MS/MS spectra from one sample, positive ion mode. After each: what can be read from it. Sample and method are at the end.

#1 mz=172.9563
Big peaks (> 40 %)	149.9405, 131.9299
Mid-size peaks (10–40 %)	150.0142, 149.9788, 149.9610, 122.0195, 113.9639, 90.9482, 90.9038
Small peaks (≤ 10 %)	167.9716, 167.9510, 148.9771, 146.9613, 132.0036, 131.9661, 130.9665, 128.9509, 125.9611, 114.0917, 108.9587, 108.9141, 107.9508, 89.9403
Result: Likely inorganic or metal-containing ion. Retention time: 1.4 min.

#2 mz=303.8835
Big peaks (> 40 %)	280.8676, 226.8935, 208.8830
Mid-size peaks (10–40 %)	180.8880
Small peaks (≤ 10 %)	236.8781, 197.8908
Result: Likely inorganic or metal-containing ion. Retention time: 1.4 min.

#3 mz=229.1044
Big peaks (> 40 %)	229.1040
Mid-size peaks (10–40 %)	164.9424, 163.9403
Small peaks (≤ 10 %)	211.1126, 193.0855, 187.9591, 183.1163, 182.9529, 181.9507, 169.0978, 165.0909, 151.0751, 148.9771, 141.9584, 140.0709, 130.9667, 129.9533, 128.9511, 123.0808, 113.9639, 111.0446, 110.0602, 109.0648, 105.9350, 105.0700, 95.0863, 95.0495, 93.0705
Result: Best ion formula, uncertain: C9H18NaO5+. The call may need more than this one scan. Retention time: 1.4 min.

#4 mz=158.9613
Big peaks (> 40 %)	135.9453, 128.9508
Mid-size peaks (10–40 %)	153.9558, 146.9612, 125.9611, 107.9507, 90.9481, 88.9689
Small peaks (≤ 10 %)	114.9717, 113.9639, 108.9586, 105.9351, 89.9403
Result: Likely inorganic or metal-containing ion. Retention time: 1.5 min.

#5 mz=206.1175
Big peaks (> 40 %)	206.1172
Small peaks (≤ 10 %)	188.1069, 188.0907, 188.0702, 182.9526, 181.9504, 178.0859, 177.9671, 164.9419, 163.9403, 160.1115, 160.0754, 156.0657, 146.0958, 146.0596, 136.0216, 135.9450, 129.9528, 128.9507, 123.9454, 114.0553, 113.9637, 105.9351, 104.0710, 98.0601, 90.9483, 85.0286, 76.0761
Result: Ion C12H16NO2+, likely [M+H]+ of C12H15NO2; structure open. Retention time: 1.7 min.

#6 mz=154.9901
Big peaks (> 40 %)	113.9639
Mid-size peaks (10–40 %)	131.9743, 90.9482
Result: Reads as iron adduct ion (FeC4H7N2O+). Retention time: 1.7 min.

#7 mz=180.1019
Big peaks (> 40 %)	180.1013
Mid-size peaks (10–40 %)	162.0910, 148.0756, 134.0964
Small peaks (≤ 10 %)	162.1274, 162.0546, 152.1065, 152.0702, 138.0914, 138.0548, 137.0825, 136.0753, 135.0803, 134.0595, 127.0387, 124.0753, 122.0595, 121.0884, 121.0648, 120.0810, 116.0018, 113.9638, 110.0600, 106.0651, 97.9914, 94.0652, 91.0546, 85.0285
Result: Ion C10H14NO2+, likely [M+H]+ of C10H13NO2; structure open. Retention time: 1.7 min.
Peak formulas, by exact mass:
m/z 85.0285 C4H5O2+ (loss of C6H9N)
m/z 110.0600 C6H8NO+ (loss of C4H6O)
m/z 120.0810 C8H10N+ (loss of C2H4O2)
m/z 121.0648 C8H9O+ (loss of C2H5NO)
m/z 122.0595 C7H8NO+ (loss of C3H6O)
m/z 124.0753 C7H10NO+ (loss of C3H4O)
m/z 134.0595 C8H8NO+ (loss of C2H6O)
m/z 134.0964 C9H12N+ (loss of CH2O2)
m/z 136.0753 C8H10NO+ (loss of C2H4O)
m/z 138.0548 C7H8NO2+ (loss of C3H6)
m/z 138.0914 C8H12NO+ (loss of C2H2O)
m/z 148.0756 C9H10NO+ (loss of CH4O)
m/z 152.0702 C8H10NO2+ (loss of C2H4)
m/z 152.1065 C9H14NO+ (loss of CO)
m/z 162.0910 C10H12NO+ (loss of H2O)
m/z 180.1013 C10H14NO2+ precursor

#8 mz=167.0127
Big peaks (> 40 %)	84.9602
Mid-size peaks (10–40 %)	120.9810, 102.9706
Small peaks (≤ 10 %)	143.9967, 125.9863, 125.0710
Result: Likely inorganic or metal-containing ion. Retention time: 1.7 min.

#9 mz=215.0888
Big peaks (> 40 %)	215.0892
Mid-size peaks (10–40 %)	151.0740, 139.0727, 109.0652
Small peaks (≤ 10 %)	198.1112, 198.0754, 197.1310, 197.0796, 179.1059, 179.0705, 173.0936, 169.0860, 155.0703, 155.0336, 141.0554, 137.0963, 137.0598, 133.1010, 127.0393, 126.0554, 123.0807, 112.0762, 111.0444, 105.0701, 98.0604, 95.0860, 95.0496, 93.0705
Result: Ion C8H16NaO5+, likely [M+Na]+ of C8H16O5; structure open. A better scan would help confirm this. Retention time: 1.7 min.
Peak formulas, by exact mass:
m/z 93.0705 C7H9+ (loss of CH7NaO5)
m/z 95.0496 C6H7O+ (loss of C2H9NaO4)
m/z 95.0860 C7H11+ (loss of CH5NaO5)
m/z 105.0701 C8H9+ (loss of H7NaO5)
m/z 109.0652 C7H9O+ (loss of CH7NaO4)
m/z 111.0444 C6H7O2+ (loss of C2H9NaO3)
m/z 127.0393 C6H7O3+ (loss of C2H9NaO2)
m/z 137.0598 C8H9O2+ (loss of H7NaO3)
m/z 139.0727 C6H12NaO2+ (loss of C2H4O3)
m/z 141.0554 C7H9O3+ (loss of CH7NaO2)
m/z 151.0740 C7H12NaO2+ (loss of CH2O2 + H2O)
m/z 155.0703 C8H11O3+ (loss of H5NaO2)
m/z 197.0796 C8H14NaO4+ (loss of H2O)
m/z 215.0892 C8H16NaO5+ precursor

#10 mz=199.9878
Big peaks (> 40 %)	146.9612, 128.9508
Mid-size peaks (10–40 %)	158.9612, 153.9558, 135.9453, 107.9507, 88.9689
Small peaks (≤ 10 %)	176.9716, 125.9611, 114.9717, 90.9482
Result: Likely inorganic or metal-containing ion. Retention time: 1.8 min.

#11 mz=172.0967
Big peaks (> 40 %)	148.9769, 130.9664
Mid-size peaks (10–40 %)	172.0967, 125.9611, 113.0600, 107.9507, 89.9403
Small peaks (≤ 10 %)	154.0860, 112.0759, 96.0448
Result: Ion formula C8H14NO3+; adduct and structure open. A better scan would help confirm this. Much of the strong signal is not assigned to this ion. Retention time: 1.9 min.

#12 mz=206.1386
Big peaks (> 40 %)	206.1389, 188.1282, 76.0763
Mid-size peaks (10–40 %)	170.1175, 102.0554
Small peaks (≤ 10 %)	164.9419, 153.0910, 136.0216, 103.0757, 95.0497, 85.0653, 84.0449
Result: Likely Dexpanthenol, CC(C)(CO)C(O)C(=O)NCCCO (C9H19NO4, [M+H]+). Retention time: 1.9 min.
Chance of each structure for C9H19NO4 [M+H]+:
Dexpanthenol, CC(C)(CO)C(O)C(=O)NCCCO (0.83)
something else (0.17)
Peak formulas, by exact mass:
m/z 76.0763 C3H10NO+ (loss of C6H10O3)
m/z 85.0653 C5H9O+ (loss of C4H11NO3)
m/z 95.0497 C6H7O+ (loss of C3H13NO3)
m/z 102.0554 C4H8NO2+ (*C(=O)NCCCO)
m/z 103.0757 C5H11O2+ (*C(O)C(C)(C)CO)
m/z 170.1175 C9H16NO2+ (loss of 2 H2O)
m/z 188.1282 C9H18NO3+ (loss of H2O)
m/z 206.1389 C9H20NO4+ precursor

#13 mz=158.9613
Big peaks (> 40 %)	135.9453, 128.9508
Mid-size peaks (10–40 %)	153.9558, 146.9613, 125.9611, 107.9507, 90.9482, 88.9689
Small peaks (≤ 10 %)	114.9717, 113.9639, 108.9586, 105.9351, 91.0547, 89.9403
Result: Likely inorganic or metal-containing ion. Retention time: 1.9 min.

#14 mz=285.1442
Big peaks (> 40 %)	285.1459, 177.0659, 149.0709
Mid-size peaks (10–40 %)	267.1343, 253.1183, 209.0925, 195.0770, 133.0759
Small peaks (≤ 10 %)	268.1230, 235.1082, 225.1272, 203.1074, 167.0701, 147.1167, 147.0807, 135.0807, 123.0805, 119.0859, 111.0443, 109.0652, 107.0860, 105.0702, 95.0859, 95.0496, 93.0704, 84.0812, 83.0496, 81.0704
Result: Ion C13H21N2O5+, likely [M+H]+ of C13H20N2O5; structure open. A better scan would help confirm this. Retention time: 1.9 min.
Peak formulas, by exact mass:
m/z 81.0704 C6H9+
m/z 83.0496 C5H7O+
m/z 84.0812 C5H10N+
m/z 93.0704 C7H9+ (loss of C6H12N2O5)
m/z 95.0496 C6H7O+ (loss of C7H14N2O4)
m/z 95.0859 C7H11+ (loss of C6H10N2O5)
m/z 105.0702 C8H9+ (loss of C5H12N2O5)
m/z 107.0860 C8H11+ (loss of C5H10N2O5)
m/z 109.0652 C7H9O+ (loss of C6H12N2O4)
m/z 111.0443 C6H7O2+ (loss of C7H14N2O3)
m/z 119.0859 C9H11+ (loss of C4H10N2O5)
m/z 133.0759 C8H9N2+ (loss of C5H12O5)
m/z 147.0807 C10H11O+ (loss of C3H10N2O4)
m/z 147.1167 C11H15+ (loss of C2H6N2O5)
m/z 149.0709 C8H9N2O+ (loss of C5H12O4)
m/z 167.0701 C9H11O3+ (loss of C4H10N2O2)
m/z 195.0770 C9H11N2O3+ (loss of C4H10O2)
m/z 209.0925 C10H13N2O3+ (loss of C3H8O2)
m/z 235.1082 C12H15N2O3+ (loss of CH6O2)
m/z 253.1183 C12H17N2O4+ (loss of CH4O)
m/z 267.1343 C13H19N2O4+ (loss of H2O)
m/z 285.1459 C13H21N2O5+ precursor

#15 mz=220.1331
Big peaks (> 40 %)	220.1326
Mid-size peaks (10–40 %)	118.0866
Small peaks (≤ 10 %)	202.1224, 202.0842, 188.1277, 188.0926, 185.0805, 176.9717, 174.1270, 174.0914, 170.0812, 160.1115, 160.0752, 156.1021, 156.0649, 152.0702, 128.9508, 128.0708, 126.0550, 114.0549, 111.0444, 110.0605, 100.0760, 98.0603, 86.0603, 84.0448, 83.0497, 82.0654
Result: Ion C13H18NO2+, likely [M+H]+ of C13H17NO2; structure open. Retention time: 2.0 min.
Peak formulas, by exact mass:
m/z 82.0654 C5H8N+ (loss of C8H10O2)
m/z 83.0497 C5H7O+ (loss of C8H11NO)
m/z 84.0448 C4H6NO+ (loss of C9H12O)
m/z 86.0603 C4H8NO+ (loss of C9H10O)
m/z 98.0603 C5H8NO+ (loss of C8H10O)
m/z 100.0760 C5H10NO+ (loss of C8H8O)
m/z 110.0605 C6H8NO+ (loss of C7H10O)
m/z 111.0444 C6H7O2+ (loss of C7H11N)
m/z 114.0549 C5H8NO2+ (loss of C8H10)
m/z 118.0866 C5H12NO2+ (loss of C8H6)
m/z 126.0550 C6H8NO2+ (loss of C7H10)
m/z 128.0708 C6H10NO2+ (loss of C7H8)
m/z 152.0702 C8H10NO2+ (loss of C5H8)
m/z 156.1021 C8H14NO2+ (loss of C5H4)
m/z 160.0752 C10H10NO+ (loss of C3H8O)
m/z 160.1115 C11H14N+ (loss of C2H4O2)
m/z 174.0914 C11H12NO+ (loss of C2H6O)
m/z 202.1224 C13H16NO+ (loss of H2O)
m/z 220.1326 C13H18NO2+ precursor

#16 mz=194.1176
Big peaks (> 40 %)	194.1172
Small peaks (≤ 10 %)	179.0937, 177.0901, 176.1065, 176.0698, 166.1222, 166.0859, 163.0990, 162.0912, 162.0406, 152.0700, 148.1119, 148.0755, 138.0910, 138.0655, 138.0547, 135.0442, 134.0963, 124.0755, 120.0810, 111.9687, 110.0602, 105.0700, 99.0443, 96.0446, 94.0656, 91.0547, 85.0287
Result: Ion C11H16NO2+, likely [M+H]+ of C11H15NO2; structure open. Retention time: 2.0 min.
Peak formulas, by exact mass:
m/z 85.0287 C4H5O2+ (loss of C7H11N)
m/z 91.0547 C7H7+ (loss of C4H9NO2)
m/z 94.0656 C6H8N+ (loss of C5H8O2)
m/z 96.0446 C5H6NO+ (loss of C6H10O)
m/z 99.0443 C5H7O2+ (loss of C6H9N)
m/z 105.0700 C8H9+ (loss of C3H7NO2)
m/z 110.0602 C6H8NO+ (loss of C5H8O)
m/z 120.0810 C8H10N+ (loss of C3H6O2)
m/z 124.0755 C7H10NO+ (loss of C4H6O)
m/z 134.0963 C9H12N+ (loss of C2H4O2)
m/z 135.0442 C8H7O2+ (loss of C3H9N)
m/z 138.0547 C7H8NO2+ (loss of C4H8)
m/z 138.0910 C8H12NO+ (loss of C3H4O)
m/z 148.0755 C9H10NO+ (loss of C2H6O)
m/z 148.1119 C10H14N+ (loss of CH2O2)
m/z 152.0700 C8H10NO2+ (loss of C3H6)
m/z 162.0912 C10H12NO+ (loss of CH4O)
m/z 163.0990 C10H13NO+•
m/z 166.0859 C9H12NO2+ (loss of C2H4)
m/z 166.1222 C10H16NO+ (loss of CO)
m/z 176.1065 C11H14NO+ (loss of H2O)
m/z 179.0937 C10H13NO2+•
m/z 194.1172 C11H16NO2+ precursor

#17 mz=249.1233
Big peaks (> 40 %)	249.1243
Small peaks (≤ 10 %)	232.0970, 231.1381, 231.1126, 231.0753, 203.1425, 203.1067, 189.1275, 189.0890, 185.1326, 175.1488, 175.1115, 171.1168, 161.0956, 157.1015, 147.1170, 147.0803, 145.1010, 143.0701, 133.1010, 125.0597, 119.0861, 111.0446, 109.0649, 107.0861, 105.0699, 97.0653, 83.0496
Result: Ion formula C13H17N2O3+; adduct and structure open. A better scan would help confirm this. Retention time: 2.1 min.
Peak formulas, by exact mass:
m/z 83.0496 C5H7O+ (loss of C8H10N2O2)
m/z 97.0653 C6H9O+ (loss of C7H8N2O2)
m/z 105.0699 C8H9+ (loss of C5H8N2O3)
m/z 107.0861 C8H11+ (loss of C5H6N2O3)
m/z 109.0649 C7H9O+ (loss of C6H8N2O2)
m/z 111.0446 C6H7O2+ (loss of C7H10N2O)
m/z 119.0861 C9H11+ (loss of C4H6N2O3)
m/z 125.0597 C7H9O2+ (loss of C6H8N2O)
m/z 143.0701 C7H11O3+ (loss of C6H6N2)
m/z 147.0803 C10H11O+ (loss of C3H6N2O2)
m/z 147.1170 C11H15+ (loss of C2H2N2O3)
m/z 231.1126 C13H15N2O2+ (loss of H2O)
m/z 232.0970 C13H14NO3+ (loss of NH3)
m/z 249.1243 C13H17N2O3+ precursor

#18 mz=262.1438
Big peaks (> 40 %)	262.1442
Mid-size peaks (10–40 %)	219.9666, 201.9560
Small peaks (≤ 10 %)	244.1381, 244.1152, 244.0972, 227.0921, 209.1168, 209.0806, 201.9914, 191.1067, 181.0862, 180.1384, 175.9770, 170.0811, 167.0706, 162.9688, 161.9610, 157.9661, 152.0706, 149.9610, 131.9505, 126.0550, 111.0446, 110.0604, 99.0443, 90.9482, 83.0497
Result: Ion formula C15H20NO3+; adduct and structure open. A better scan would help confirm this. Retention time: 2.1 min.

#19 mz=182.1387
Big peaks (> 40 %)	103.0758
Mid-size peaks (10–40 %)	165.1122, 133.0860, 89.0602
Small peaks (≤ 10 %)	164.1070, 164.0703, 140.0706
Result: Likely Triethylene glycol monomethyl ether, COCCOCCOCCO (C7H16O4, [M+NH4]+). Retention time: 2.1 min.
Chance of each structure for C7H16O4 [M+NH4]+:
Triethylene glycol monomethyl ether, COCCOCCOCCO (0.80)
something else (0.20)
Peak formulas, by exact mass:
m/z 89.0602 C4H9O2+ (loss of C3H11NO2)
m/z 103.0758 C5H11O2+ (*CCOCCOC)
m/z 165.1122 C7H17O4+ (loss of NH3)

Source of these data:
Source given for the study: environmental samples
Instrument: Q Exactive
Preparation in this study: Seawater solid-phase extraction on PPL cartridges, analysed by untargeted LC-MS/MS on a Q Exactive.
Material: coastal sea water DOM
Extract: PPL solid-phase extraction
Title: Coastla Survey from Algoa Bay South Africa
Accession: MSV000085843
